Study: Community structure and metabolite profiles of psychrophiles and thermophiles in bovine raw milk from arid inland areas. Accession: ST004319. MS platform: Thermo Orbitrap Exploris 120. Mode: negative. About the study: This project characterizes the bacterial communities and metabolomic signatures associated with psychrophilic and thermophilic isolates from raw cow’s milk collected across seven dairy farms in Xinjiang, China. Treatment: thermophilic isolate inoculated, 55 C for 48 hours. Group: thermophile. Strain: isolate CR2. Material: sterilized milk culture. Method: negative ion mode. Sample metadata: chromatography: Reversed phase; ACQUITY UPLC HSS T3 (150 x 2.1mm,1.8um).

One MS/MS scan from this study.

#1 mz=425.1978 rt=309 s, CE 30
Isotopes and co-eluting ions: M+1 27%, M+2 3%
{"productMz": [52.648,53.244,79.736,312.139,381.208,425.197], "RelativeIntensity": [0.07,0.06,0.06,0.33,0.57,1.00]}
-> Ion C25H29O6-, likely [M-H]- of C25H30O6; structure open. Confidence 0.83.
Fragment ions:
  m/z 425.197 precursor
  m/z 381.208 C24H29O4- (CO2 lost)
